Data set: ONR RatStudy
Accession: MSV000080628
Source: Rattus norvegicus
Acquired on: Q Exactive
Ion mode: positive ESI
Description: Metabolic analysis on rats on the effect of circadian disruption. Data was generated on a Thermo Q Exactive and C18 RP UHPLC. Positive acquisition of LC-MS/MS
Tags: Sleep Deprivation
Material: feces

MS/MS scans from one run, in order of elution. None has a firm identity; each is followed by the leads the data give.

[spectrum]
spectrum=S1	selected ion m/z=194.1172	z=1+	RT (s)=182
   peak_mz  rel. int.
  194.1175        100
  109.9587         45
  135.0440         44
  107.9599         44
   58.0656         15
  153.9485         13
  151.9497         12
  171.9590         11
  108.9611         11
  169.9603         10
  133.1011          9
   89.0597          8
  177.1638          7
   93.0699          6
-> Likely formula C11H15NO2 ([M+H]+, ion C11H16NO2+).

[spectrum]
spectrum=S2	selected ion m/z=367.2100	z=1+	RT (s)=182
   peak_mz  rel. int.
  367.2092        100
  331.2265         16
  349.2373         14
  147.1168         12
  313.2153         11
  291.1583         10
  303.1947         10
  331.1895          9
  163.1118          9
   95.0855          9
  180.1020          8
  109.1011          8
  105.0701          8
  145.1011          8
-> Likely formula C20H30O6 ([M+H]+, ion C20H31O6+). This scan alone may not settle the call. (p = 0.72).
Assigned peaks: 367.2092: C20H31O6+ precursor | 331.1895: C20H27O4+ loss of 2 H2O | 303.1947: C19H27O3+ loss of CH2O2 + H2O | 291.1583: C17H23O4+ loss of C3H8O2 | 163.1118: C11H15O+ | 147.1168: C11H15+ | 145.1011: C11H13+ | 109.1011: C8H13+ | 105.0701: C8H9+ | 95.0855: C7H11+

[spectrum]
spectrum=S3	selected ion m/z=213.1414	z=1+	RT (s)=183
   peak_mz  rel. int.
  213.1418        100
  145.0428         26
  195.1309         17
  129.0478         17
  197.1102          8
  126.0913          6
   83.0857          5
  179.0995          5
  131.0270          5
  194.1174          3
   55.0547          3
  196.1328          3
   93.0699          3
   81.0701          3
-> Mass differences fit H2O to 195.1309. Fragments with one fitting formula: 93.0699 C7H9+, 83.0857 C6H11+, 81.0701 C6H9+, 55.0547 C4H7+. No formula scored well. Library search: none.

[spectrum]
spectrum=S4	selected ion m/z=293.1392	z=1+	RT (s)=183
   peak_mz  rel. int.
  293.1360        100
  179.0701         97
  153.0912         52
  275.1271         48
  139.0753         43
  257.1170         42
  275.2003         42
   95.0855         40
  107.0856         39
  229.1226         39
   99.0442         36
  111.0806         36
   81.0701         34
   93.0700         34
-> Mass differences fit 2 H2O to 257.1170, CH2O2 + H2O to 229.1226. Formula candidates: C16H21O5+ (95% of fragment height). Top candidate: [M+H]+ of C16H20O5. Assuming C16H21O5+: assigned ions: 275.1271 C16H19O4+, 257.1170 C16H17O3+, 229.1226 C15H17O2+, 179.0701 C10H11O3+, 153.0912 C9H13O2+, 139.0753 C8H11O2+, 111.0806 C7H11O+, 107.0856 C8H11+, 99.0442 C5H7O2+, 95.0855 C7H11+, 93.0700 C7H9+, 81.0701 C6H9+. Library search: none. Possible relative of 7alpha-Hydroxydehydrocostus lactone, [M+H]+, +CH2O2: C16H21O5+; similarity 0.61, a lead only.

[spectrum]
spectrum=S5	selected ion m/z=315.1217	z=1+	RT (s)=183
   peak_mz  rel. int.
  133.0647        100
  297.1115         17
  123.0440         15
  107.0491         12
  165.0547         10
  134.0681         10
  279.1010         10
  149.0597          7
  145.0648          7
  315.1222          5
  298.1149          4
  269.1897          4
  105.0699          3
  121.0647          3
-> [M+H]+ of C18H18O5; a weak lead is 6-Hydroxyenterolactone, O=C1OCC(Cc2cccc(O)c2)C1Cc1cc(O)ccc1O or something close to it. Likely class: Furanoid lignans. (p = 0.52).
Possible structures for C18H18O5 [M+H]+ (probability): 0.26 5-Hydroxyenterolactone, O=C1OCC(Cc2cccc(O)c2)C1Cc1cc(O)cc(O)c1 | 0.10 4'-Hydroxyenterolactone, O=C1OCC(Cc2ccc(O)c(O)c2)C1Cc1cccc(O)c1 | 0.08 4-Hydroxyenterolactone, O=C1OCC(Cc2cccc(O)c2)C1Cc1ccc(O)c(O)c1 | 0.04 6'-Hydroxyenterolactone, O=C1OCC(Cc2cc(O)ccc2O)C1Cc1cccc(O)c1 | 0.04 6-Hydroxyenterolactone, O=C1OCC(Cc2cccc(O)c2)C1Cc1cc(O)ccc1O | 0.48 something else
Assigned peaks: 315.1222: C18H19O5+ precursor | 297.1115: C18H17O4+ loss of H2O | 279.1010: C18H15O3+ loss of 2 H2O | 165.0547: C9H9O3+ | 149.0597: C9H9O2+ | 145.0648: C10H9O+ | 133.0647: C9H9O+ | 123.0440: C7H7O2+ | 107.0491: C7H7O+

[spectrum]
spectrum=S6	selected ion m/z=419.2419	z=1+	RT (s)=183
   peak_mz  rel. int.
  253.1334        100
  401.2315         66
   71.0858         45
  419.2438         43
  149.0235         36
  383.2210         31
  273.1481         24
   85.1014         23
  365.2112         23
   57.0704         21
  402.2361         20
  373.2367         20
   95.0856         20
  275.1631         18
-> Ion formula C24H35O6+; adduct and structure open. This scan alone may not settle the call. (p = 0.97).
Assigned peaks: 419.2438: C24H35O6+ precursor | 401.2315: C24H33O5+ loss of H2O | 383.2210: C24H31O4+ loss of 2 H2O | 373.2367: C23H33O4+ loss of CH2O2 | 365.2112: C24H29O3+ loss of 3 H2O | 275.1631: C17H23O3+ | 273.1481: C17H21O3+ | 149.0235: C8H5O3+ | 95.0856: C7H11+ | 85.1014: C6H13+ | 71.0858: C5H11+ | 57.0704: C4H9+

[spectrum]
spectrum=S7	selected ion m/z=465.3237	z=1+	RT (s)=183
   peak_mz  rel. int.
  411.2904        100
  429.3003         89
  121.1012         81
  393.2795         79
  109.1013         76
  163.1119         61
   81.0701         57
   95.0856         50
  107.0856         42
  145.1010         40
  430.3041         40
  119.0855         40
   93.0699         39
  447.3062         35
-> Mass differences fit 3 H2O to 411.2904. Fragments with one fitting formula: 145.1010 C11H13+, 119.0855 C9H11+, 109.1013 C8H13+, 107.0856 C8H11+, 95.0856 C7H11+, 93.0699 C7H9+, 81.0701 C6H9+. No formula scored well. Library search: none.

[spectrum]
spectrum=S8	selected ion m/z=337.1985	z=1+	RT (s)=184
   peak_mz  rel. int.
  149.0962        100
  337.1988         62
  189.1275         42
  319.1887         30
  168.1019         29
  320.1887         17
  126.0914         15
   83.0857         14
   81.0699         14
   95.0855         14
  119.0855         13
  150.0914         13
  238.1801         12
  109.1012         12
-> Likely formula C17H30O5 ([M+Na]+, ion C17H30NaO5+). (p = 0.71).
Assigned peaks: 337.1988: C17H30NaO5+ precursor | 319.1887: C17H28NaO4+ loss of H2O | 149.0962: C10H13O+ | 119.0855: C9H11+ | 109.1012: C8H13+ | 95.0855: C7H11+ | 83.0857: C6H11+ | 81.0699: C6H9+
